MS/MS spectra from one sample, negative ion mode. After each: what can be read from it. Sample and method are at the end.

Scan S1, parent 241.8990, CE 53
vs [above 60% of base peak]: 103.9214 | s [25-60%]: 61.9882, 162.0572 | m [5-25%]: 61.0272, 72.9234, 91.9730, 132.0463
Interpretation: Reads as inorganic or metal-containing ion. This scan alone may not settle the call. tR 240 s.

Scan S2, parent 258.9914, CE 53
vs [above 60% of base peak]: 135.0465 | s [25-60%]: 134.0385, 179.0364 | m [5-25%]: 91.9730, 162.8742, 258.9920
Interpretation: Neutral losses: SO3 to 179.0364. Best ion formula, uncertain: C9H7O7S-. This spectrum alone may not be enough to confirm it. tR 239 s.
Structure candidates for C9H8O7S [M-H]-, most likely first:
  0.09 caffeic acid 3-sulfate, O=C(O)C=Cc1ccc(O)c(OS(=O)(=O)O)c1
  0.08 Caffeic acid 4-O-sulfate, O=C(O)C=Cc1ccc(OS(=O)(=O)O)c(O)c1
  0.83 not listed

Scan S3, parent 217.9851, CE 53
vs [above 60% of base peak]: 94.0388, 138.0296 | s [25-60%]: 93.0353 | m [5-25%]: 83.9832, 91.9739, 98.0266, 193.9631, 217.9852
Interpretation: Neutral losses: SO3 to 138.0296. Best ion formula, uncertain: C7H5O6S-. What was isolated is the M+1 isotope of that ion. tR 259 s.

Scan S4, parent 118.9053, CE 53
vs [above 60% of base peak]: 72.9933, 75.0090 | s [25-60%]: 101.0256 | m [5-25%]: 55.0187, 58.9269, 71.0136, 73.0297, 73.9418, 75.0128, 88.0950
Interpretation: Not annotated. The spectrum may be mixed. tR 269 s.

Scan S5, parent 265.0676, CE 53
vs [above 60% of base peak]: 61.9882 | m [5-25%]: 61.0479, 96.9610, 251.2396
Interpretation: Neutral losses: C8H13NO5 to 61.9882. Best ion formula, uncertain: C8H13N2O8-. This scan alone may not settle the call. tR 236 s.

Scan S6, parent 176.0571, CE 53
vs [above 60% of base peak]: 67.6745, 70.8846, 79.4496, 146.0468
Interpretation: Neutral losses: CH2O to 146.0468. Best ion formula, uncertain: C7H6N5O-. This scan alone may not settle the call. Some main peaks are unassigned, so the spectrum may be mixed. tR 269 s.

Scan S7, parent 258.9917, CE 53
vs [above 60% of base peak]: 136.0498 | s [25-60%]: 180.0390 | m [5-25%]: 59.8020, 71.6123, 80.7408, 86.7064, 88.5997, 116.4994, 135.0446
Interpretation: The ion is C9H7O7S-. This scan alone may not settle the call. Some main peaks are unassigned, so the spectrum may be mixed. tR 249 s.

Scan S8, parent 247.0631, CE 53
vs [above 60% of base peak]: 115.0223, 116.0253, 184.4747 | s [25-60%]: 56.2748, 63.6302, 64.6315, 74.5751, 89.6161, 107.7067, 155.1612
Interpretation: Neutral losses: C5H8O4 to 115.0223. Best ion formula, uncertain: C10H15O5S-. This ion alone may not settle the call. Some main peaks are unassigned, so the spectrum may be mixed. tR 243 s.

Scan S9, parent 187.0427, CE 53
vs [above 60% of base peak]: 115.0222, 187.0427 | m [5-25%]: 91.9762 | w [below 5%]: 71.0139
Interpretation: Best ion formula, uncertain: C8H11O3S-. This scan alone may not settle the call. tR 265 s.

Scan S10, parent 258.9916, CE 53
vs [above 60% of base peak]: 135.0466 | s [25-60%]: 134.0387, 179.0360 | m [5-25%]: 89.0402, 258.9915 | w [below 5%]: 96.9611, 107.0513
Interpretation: Neutral losses: SO3 to 179.0360. Best ion formula, uncertain: C9H7O7S-. This spectrum alone may not be enough to confirm it. tR 265 s.

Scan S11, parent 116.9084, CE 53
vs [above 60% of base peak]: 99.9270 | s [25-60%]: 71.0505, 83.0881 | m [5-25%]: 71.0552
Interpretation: Reads as inorganic or metal-containing ion. This scan alone may not settle the call. The spectrum may be mixed. tR 243 s.

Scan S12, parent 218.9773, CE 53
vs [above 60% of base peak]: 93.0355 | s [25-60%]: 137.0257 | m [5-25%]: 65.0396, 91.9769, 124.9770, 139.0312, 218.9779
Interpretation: Best ion formula, uncertain: C7H5O6S-. What was isolated is the M+2 isotope of that ion. tR 262 s.

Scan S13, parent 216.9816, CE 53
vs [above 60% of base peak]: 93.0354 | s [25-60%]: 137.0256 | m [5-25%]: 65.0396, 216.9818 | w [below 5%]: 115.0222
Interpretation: Neutral losses: SO3 to 137.0256. Best ion formula, uncertain: C7H5O6S-. Class: Organic sulfuric acids and derivatives. tR 268 s.
Structure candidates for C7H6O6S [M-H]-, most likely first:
  0.11 4-Hydroxybenzoic acid sulfate, O=C(O)c1ccc(OS(=O)(=O)O)cc1
  0.10 3-Hydroxybenzoic acid sulfate, O=C(O)c1cccc(OS(=O)(=O)O)c1
  0.79 not listed

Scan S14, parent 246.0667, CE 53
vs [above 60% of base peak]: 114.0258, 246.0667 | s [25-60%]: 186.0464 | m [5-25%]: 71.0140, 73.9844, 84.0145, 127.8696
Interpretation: Neutral losses: C2H4O2 to 186.0464, C5H8O4 to 114.0258, C6H10O5 to 84.0145. tR 236 s.

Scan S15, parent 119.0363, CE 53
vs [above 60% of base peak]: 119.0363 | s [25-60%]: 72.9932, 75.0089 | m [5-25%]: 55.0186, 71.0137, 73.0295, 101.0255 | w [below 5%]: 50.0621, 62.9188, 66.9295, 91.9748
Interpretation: Neutral losses: H2O to 101.0255. tR 268 s.

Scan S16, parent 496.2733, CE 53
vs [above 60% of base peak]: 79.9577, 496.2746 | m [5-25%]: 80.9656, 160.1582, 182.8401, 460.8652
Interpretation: Best ion formula, uncertain: C26H42NO6S-. tR 269 s.

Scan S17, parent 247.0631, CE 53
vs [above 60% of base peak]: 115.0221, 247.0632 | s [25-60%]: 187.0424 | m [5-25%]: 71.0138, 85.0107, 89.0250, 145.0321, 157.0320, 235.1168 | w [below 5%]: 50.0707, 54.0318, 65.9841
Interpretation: Neutral losses: C2H4O2 to 187.0424, C5H8O4 to 115.0221, C6H10O5 to 85.0107. tR 248 s.

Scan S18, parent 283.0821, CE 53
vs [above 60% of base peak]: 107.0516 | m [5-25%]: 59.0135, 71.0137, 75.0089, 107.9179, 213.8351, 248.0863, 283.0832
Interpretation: Neutral losses: C6H8O6 to 107.0516. Likely formula C13H16O7 ([M-H]-, ion C13H15O7-). tR 246 s.

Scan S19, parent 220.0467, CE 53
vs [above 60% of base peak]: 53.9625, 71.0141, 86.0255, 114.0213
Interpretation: Best ion formula, uncertain: C7H10NO7-. This scan alone may not settle the call. tR 249 s.

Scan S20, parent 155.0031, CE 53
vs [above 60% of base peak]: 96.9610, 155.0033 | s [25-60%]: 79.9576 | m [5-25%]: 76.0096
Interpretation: Reads as inorganic or metal-containing ion. This scan alone may not settle the call. tR 259 s.

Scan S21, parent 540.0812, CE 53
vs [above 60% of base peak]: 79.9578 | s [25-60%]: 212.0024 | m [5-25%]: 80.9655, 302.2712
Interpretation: Reads as inorganic or metal-containing ion. This scan alone may not settle the call. tR 269 s.

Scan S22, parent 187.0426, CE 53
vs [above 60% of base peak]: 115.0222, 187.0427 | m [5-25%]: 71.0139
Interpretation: Likely formula C8H12O3S ([M-H]-, ion C8H11O3S-). This scan alone may not settle the call. tR 242 s.

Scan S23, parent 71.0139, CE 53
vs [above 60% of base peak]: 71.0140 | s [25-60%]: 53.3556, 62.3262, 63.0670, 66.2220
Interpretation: Best ion formula, uncertain: C3H3O2-. Possibly formed in the source. Some main peaks are unassigned, so the spectrum may be mixed. tR 256 s.

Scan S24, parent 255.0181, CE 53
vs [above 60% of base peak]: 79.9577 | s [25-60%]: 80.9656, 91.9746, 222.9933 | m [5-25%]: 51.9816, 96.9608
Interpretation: Reads as inorganic or metal-containing ion. tR 246 s.

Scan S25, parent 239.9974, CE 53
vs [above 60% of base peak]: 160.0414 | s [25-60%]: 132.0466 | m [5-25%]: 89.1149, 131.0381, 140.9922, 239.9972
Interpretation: Neutral losses: SO3 to 160.0414. Best ion formula, uncertain: C9H6NO5S-. tR 233 s.

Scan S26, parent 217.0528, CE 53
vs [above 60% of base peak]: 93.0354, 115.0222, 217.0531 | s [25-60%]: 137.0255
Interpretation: Formula candidates: C9H13O4S- 0.33. tR 245 s.

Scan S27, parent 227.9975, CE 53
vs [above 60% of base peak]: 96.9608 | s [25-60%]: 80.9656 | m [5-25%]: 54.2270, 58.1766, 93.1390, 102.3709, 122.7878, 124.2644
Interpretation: Likely formula C8H7NO5S ([M-H]-, ion C8H6NO5S-). This scan alone may not settle the call. tR 262 s.
Structure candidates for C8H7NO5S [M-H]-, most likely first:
  0.49 3-hydroxyindolin-2-one sulfate, O=S(=O)(O)OC1C(O)=Nc2ccccc21
  0.03 1H-indol-3-yloxy hydrogen sulfate, O=S(=O)(O)OOc1c[nH]c2ccccc12
  0.48 not listed

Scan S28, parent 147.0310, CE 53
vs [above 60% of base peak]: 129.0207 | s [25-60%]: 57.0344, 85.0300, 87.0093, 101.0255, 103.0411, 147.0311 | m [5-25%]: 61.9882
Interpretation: Neutral losses: H2O to 129.0207, CO2 to 103.0411, CH2O2 to 101.0255. The ion is C5H7O5-. tR 255 s.

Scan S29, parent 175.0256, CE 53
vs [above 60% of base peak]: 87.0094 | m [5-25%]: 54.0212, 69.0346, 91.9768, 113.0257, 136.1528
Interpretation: Best ion formula, uncertain: C6H7O6-. tR 265 s.

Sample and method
Sample origin: Rattus norvegicus
Mass spectrometer: Thermo Q Exactive Orbitrap
Treatment: vehicle (saline)
Time: 3 weeks treatment
Health: control (group housed)
Material: serum
Sample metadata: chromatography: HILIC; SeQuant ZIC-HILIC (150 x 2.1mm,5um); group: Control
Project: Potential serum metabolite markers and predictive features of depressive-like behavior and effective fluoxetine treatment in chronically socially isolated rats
